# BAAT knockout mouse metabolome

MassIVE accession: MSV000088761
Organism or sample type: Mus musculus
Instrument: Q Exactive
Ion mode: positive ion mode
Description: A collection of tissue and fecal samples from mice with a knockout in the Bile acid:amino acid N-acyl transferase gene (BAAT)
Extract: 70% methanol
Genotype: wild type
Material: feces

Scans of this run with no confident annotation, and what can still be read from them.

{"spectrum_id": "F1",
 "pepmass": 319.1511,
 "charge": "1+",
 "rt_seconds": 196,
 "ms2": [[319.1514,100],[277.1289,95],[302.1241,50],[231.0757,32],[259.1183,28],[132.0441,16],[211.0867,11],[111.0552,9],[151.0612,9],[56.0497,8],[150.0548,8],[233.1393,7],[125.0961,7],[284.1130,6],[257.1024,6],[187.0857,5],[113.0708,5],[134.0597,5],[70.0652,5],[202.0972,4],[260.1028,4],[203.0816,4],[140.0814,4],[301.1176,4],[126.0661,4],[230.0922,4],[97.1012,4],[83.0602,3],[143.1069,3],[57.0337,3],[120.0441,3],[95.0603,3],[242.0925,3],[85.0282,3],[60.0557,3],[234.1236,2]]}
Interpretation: Best ion formula, uncertain: C14H19N6O3+. A better scan would help confirm this.
Peaks: 56.0497 = C3H6N+; 70.0652 = C4H8N+; 111.0552 = C5H7N2O+; 113.0708 = C5H9N2O+; 125.0961 = C8H13O+; 132.0441 = C8H6NO+; 134.0597 = C8H8NO+; 140.0814 = C6H10N3O+; 150.0548 = C8H8NO2+; 151.0612 = C6H7N4O+; 187.0857 = C11H11N2O+; 202.0972 = C11H12N3O+; 203.0816 = C11H11N2O2+; 231.0757 = C12H11N2O3+ loss of C2H8N4; 233.1393 = C12H17N4O+ loss of C2H2N2O2; 257.1024 = C13H13N4O2+ loss of CH6N2O; 259.1183 = C13H15N4O2+ loss of CH4N2O; 260.1028 = C13H14N3O3+ loss of CH5N3; 277.1289 = C13H17N4O3+ loss of CH2N2; 284.1130 = C14H14N5O2+ loss of H2O + NH3; 302.1241 = C14H16N5O3+ loss of NH3; 319.1514 = C14H19N6O3+ precursor

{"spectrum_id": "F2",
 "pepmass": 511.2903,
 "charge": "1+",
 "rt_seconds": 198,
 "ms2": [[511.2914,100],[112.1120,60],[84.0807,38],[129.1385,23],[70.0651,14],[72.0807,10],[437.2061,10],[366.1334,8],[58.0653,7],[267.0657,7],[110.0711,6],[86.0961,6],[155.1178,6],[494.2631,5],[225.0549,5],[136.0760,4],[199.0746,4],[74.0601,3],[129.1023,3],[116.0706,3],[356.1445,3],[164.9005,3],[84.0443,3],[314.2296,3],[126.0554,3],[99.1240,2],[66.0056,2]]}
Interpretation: Best ion formula, uncertain: C28H39N4O5+. This ion alone may not settle the call.
Peaks: 58.0653 = C3H8N+; 70.0651 = C4H8N+; 72.0807 = C4H10N+; 74.0601 = C3H8NO+; 84.0443 = C4H6NO+; 84.0807 = C5H10N+; 86.0961 = C5H12N+; 110.0711 = C5H8N3+; 112.1120 = C7H14N+; 116.0706 = C5H10NO2+; 126.0554 = C6H8NO2+; 129.1023 = C6H13N2O+; 129.1385 = C7H17N2+; 136.0760 = C8H10NO+; 155.1178 = C8H15N2O+; 199.0746 = C13H11O2+; 225.0549 = C14H9O3+; 366.1334 = C21H20NO5+; 437.2061 = C25H29N2O5+ loss of C3H10N2; 494.2631 = C28H36N3O5+ loss of NH3; 511.2914 = C28H39N4O5+ precursor

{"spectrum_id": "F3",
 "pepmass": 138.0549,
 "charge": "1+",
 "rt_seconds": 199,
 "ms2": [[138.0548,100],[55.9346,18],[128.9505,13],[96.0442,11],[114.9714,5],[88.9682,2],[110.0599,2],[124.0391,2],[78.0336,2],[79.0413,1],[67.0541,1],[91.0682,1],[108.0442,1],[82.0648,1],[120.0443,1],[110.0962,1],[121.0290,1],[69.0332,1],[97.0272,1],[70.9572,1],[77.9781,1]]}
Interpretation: The ion is C7H8NO2+.

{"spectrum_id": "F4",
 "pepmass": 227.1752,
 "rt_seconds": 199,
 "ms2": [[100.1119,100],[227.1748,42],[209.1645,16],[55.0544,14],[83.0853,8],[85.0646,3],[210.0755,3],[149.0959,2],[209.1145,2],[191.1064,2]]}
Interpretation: Best ion formula, uncertain: C12H23N2O2+.
Peaks: 55.0544 = C4H7+; 83.0853 = C6H11+; 100.1119 = C6H14N+; 209.1645 = C12H21N2O+ loss of H2O; 227.1748 = C12H23N2O2+ precursor

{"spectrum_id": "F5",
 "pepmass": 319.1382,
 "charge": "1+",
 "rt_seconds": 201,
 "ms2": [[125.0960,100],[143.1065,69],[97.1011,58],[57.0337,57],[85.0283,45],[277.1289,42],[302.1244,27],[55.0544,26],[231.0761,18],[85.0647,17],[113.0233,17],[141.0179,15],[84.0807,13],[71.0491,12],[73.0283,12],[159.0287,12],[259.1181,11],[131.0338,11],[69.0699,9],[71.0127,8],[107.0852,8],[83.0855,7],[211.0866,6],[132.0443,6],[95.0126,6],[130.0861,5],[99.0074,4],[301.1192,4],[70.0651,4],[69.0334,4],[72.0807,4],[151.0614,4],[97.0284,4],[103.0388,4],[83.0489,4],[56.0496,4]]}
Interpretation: Precursor loses C2H2O to 277.1289, C2H4O2 to 259.1181, C6H8O6 to 143.1065. Low-mass fragments fit 159.0287 C6H7O5+, 143.1065 C8H15O2+, 141.0179 C6H5O4+, 131.0338 C5H7O4+, 130.0861 C6H12NO2+, 125.0960 C8H13O+, 113.0233 C5H5O3+, 107.0852 C8H11+, 97.1011 C7H13+, 95.0126 C5H3O2+, 85.0647 C5H9O+, 85.0283 C4H5O2+, 84.0807 C5H10N+, 83.0855 C6H11+, 73.0283 C3H5O2+, 71.0491 C4H7O+, 71.0127 C3H3O2+, 69.0699 C5H9+, 57.0337 C3H5O+, 55.0544 C4H7+.

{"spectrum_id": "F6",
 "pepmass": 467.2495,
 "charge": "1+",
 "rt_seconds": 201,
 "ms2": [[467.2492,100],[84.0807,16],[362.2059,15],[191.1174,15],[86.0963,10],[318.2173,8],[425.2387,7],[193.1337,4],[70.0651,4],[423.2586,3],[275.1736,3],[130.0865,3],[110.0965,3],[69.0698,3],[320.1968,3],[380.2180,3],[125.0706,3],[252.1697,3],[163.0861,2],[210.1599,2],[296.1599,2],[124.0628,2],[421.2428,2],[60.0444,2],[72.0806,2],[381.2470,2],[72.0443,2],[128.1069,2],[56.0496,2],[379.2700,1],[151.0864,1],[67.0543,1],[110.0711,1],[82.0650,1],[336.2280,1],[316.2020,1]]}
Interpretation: Best ion formula, uncertain: C22H35N4O7+. Likely class: Carboxylic acids and derivatives.
Peaks: 56.0496 = C3H6N+; 60.0444 = C2H6NO+; 67.0543 = C5H7+; 69.0698 = C5H9+; 70.0651 = C4H8N+; 72.0443 = C3H6NO+; 72.0806 = C4H10N+; 82.0650 = C5H8N+; 84.0807 = C5H10N+; 86.0963 = C5H12N+; 110.0711 = C5H8N3+; 110.0965 = C7H12N+; 124.0628 = C6H8N2O+•; 125.0706 = C6H9N2O+; 128.1069 = C7H14NO+; 130.0865 = C6H12NO2+; 151.0864 = C8H11N2O+; 163.0861 = C9H11N2O+; 191.1174 = C11H15N2O+; 193.1337 = C11H17N2O+; 210.1599 = C11H20N3O+; 252.1697 = C13H22N3O2+; 296.1599 = C14H22N3O4+; 316.2020 = C18H26N3O2+; 318.2173 = C18H28N3O2+; 320.1968 = C17H26N3O3+; 336.2280 = C18H30N3O3+; 362.2059 = C19H28N3O4+; 379.2700 = C20H35N4O3+ loss of C2O4; 380.2180 = C19H30N3O5+ loss of C3H5NO2; 421.2428 = C21H33N4O5+ loss of CH2O2; 423.2586 = C21H35N4O5+ loss of CO2; 425.2387 = C20H33N4O6+ loss of C2H2O; 467.2492 = C22H35N4O7+ precursor
Chance of each structure for C22H34N4O7 [M+H]+: CC(=O)NC(CCCCN=c1ccn(CCCCC(NC(C)=O)C(=O)O)c(C)c1O)C(=O)O 0.11; something else 0.89

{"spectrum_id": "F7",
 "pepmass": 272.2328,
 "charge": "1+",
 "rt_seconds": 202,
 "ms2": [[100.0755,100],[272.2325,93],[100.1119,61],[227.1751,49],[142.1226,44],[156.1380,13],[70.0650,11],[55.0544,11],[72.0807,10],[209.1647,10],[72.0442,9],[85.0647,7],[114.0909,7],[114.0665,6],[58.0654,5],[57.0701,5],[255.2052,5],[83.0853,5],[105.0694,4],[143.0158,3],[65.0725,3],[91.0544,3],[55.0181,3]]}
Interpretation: Ion C14H30N3O2+, likely [M+H]+ of C14H29N3O2; structure open. A better scan would help confirm this.
Peaks: 55.0544 = C4H7+; 57.0701 = C4H9+; 58.0654 = C3H8N+; 70.0650 = C4H8N+; 72.0442 = C3H6NO+; 72.0807 = C4H10N+; 83.0853 = C6H11+; 85.0647 = C5H9O+; 100.0755 = C5H10NO+; 100.1119 = C6H14N+; 114.0665 = C4H8N3O+; 114.0909 = C6H12NO+; 142.1226 = C8H16NO+; 156.1380 = C9H18NO+; 209.1647 = C12H21N2O+ loss of C2H9NO; 227.1751 = C12H23N2O2+ loss of C2H7N; 272.2325 = C14H30N3O2+ precursor
Chance of each structure for C14H29N3O2 [M+H]+: CCCCC(=O)NCCCCNCCCNC(C)=O (in silico) 0.13; CCCCC(=O)NCCCNCCCCNC(C)=O (in silico) 0.04; something else 0.83

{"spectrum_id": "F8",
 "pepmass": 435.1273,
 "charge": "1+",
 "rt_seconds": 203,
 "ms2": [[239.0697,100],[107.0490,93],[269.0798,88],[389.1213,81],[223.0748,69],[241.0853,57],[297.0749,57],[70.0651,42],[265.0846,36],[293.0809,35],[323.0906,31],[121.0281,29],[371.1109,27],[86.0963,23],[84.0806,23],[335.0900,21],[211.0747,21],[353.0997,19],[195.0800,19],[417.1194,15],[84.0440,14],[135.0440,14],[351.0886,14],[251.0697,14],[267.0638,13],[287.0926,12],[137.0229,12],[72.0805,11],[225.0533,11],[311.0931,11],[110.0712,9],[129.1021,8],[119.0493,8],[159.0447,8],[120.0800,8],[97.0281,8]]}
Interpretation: Precursor loses CH2O2 to 389.1213, CH2O2 + H2O to 371.1109. Low-mass fragments fit 129.1021 C6H13N2O+, 120.0800 C8H10N+, 110.0712 C5H8N3+, 107.0490 C7H7O+, 97.0281 C5H5O2+, 86.0963 C5H12N+, 84.0806 C5H10N+, 84.0440 C4H6NO+, 72.0805 C4H10N+, 70.0651 C4H8N+. Possible markers: 86.0963 (leucine or isoleucine immonium), 84.0806 (lysine or pipecolate immonium), 70.0651 (proline immonium). Ranked ion formulas (unconfirmed): C13H27N2O12S+ 0.10.

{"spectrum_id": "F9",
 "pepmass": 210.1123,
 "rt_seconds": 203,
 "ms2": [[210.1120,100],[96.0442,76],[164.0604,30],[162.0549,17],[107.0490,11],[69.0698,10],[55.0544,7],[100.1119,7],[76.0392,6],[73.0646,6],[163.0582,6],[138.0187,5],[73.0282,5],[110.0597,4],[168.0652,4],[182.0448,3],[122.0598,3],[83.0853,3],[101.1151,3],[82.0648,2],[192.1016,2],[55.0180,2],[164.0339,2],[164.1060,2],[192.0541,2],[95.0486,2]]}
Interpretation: Best ion formula, uncertain: C11H16NO3+.
Peaks: 55.0544 = C4H7+; 69.0698 = C5H9+; 73.0282 = C3H5O2+; 73.0646 = C4H9O+; 76.0392 = C2H6NO2+; 96.0442 = C5H6NO+; 107.0490 = C7H7O+; 110.0597 = C6H8NO+; 138.0187 = C6H4NO3+ loss of C5H12; 162.0549 = C9H8NO2+ loss of C2H8O; 168.0652 = C8H10NO3+ loss of C3H6; 210.1120 = C11H16NO3+ precursor
Chance of each structure for C11H15NO3 [M+H]+: 2-(3-hydroxypyridin-1-ium-1-yl)-4-methylpentanoate, CC(C)CC(C(=O)[O-])[n+]1cccc(O)c1 0.14; something else 0.86

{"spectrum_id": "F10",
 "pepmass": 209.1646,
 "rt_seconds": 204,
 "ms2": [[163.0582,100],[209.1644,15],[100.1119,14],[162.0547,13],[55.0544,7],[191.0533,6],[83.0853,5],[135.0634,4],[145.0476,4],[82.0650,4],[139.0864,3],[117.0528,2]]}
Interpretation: The ion is C12H21N2O+. A better scan would help confirm this. Much of the strong signal is not assigned to this ion.

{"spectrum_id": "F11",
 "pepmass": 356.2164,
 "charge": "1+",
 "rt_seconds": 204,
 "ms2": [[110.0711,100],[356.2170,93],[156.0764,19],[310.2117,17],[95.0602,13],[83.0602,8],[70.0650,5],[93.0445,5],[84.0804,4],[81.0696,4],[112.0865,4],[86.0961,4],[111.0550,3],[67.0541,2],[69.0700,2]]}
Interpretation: Ion C17H30N3O5+, likely [M+H]+ of C17H29N3O5; structure open. Likely class: Carboxylic acids and derivatives.
Peaks: 70.0650 = C4H8N+; 81.0696 = C6H9+; 83.0602 = C4H7N2+; 84.0804 = C5H10N+; 93.0445 = C5H5N2+; 95.0602 = C5H7N2+; 110.0711 = C5H8N3+; 112.0865 = C5H10N3+; 156.0764 = C6H10N3O2+; 310.2117 = C16H28N3O3+ loss of CH2O2; 356.2170 = C17H30N3O5+ precursor

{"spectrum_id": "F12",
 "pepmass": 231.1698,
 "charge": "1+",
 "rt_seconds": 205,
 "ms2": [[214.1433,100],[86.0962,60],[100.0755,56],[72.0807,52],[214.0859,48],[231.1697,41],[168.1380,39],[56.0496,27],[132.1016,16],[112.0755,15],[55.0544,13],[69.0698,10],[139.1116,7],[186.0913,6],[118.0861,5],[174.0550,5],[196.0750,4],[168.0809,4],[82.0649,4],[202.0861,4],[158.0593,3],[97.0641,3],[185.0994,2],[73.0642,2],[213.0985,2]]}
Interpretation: [M+H]+ of C11H22N2O3; a weak lead is 2-(5-aminopentanoylamino)-4-methylpentanoic acid, CC(C)CC(NC(=O)CCCCN)C(=O)O or something close to it. Likely class: Carboxylic acids and derivatives.
Peaks: 55.0544 = C4H7+; 56.0496 = C3H6N+; 69.0698 = C5H9+; 72.0807 = C4H10N+; 82.0649 = C5H8N+; 86.0962 = C5H12N+; 100.0755 = C5H10NO+; 112.0755 = C6H10NO+; 118.0861 = C5H12NO2+; 132.1016 = C6H14NO2+ loss of C5H9NO; 139.1116 = C9H15O+ loss of C2H8N2O2; 168.1380 = C10H18NO+ loss of CH5NO2; 214.1433 = C11H20NO3+ loss of NH3; 231.1697 = C11H23N2O3+ precursor
Chance of each structure for C11H22N2O3 [M+H]+: 2-(5-aminopentanoylamino)-4-methylpentanoic acid, CC(C)CC(NC(=O)CCCCN)C(=O)O 0.54; something else 0.46

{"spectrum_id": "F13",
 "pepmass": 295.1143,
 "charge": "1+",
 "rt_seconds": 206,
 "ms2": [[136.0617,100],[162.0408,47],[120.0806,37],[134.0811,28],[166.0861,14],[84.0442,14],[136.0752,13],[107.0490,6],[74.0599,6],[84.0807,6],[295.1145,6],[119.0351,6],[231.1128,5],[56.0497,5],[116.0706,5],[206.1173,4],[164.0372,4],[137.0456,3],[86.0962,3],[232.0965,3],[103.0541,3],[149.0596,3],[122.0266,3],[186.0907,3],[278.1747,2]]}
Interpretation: Best ion formula, uncertain: C11H15N6O4+.
Peaks: 56.0497 = C3H6N+; 74.0599 = C3H8NO+; 84.0442 = C4H6NO+; 84.0807 = C5H10N+; 107.0490 = C7H7O+; 116.0706 = C5H10NO2+; 119.0351 = C5H3N4+; 120.0806 = C8H10N+; 134.0811 = C5H12NO3+; 136.0617 = C5H6N5+; 136.0752 = C8H10NO+; 162.0408 = C6H4N5O+; 295.1145 = C11H15N6O4+ precursor

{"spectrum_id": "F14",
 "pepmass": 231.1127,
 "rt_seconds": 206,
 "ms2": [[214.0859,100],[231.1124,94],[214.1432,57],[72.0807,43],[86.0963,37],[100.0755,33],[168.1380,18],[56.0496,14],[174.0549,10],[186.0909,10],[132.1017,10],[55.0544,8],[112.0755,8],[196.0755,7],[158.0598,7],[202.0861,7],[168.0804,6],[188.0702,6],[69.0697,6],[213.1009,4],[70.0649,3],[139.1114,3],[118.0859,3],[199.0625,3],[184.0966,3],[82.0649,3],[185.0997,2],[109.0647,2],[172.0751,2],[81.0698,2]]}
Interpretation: Ion C13H15N2O2+, likely [M+H]+ of C13H14N2O2; structure open.
Peaks: 55.0544 = C4H7+; 56.0496 = C3H6N+; 69.0697 = C5H9+; 72.0807 = C4H10N+; 100.0755 = C5H10NO+; 112.0755 = C6H10NO+; 158.0598 = C10H8NO+ loss of C3H7NO; 168.0804 = C12H10N+ loss of CH5NO2; 174.0549 = C10H8NO2+ loss of C3H7N; 186.0909 = C12H12NO+ loss of CH3NO; 188.0702 = C11H10NO2+ loss of C2H5N; 196.0755 = C13H10NO+ loss of H2O + NH3; 202.0861 = C12H12NO2+ loss of CH3N; 214.0859 = C13H12NO2+ loss of NH3; 231.1124 = C13H15N2O2+ precursor
Chance of each structure for C13H14N2O2 [M+H]+: 2-(3-aminopropylamino)naphthalene-1,4-dione, NCCCNC1=CC(=O)c2ccccc2C1=O 0.12; O=c1[nH]c2ccccc2c(O)c1C1CCCN1 (in silico) 0.03; NCCCNC1=CC(=O)C(=O)c2ccccc21 (in silico) 0.03; something else 0.82

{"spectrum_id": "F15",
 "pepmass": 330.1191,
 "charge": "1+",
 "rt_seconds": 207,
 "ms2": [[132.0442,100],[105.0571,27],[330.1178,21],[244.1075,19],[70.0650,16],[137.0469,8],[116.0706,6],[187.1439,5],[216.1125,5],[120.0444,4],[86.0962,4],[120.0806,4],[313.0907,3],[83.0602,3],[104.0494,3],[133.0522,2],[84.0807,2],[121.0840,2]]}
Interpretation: Ion C15H16N5O4+, likely [M+H]+ of C15H15N5O4; structure open.
Peaks: 70.0650 = C4H8N+; 105.0571 = C7H7N+•; 116.0706 = C5H10NO2+; 120.0444 = C7H6NO+; 132.0442 = C8H6NO+; 216.1125 = C12H14N3O+; 244.1075 = C13H14N3O2+ loss of C2H2N2O2; 330.1178 = C15H16N5O4+ precursor
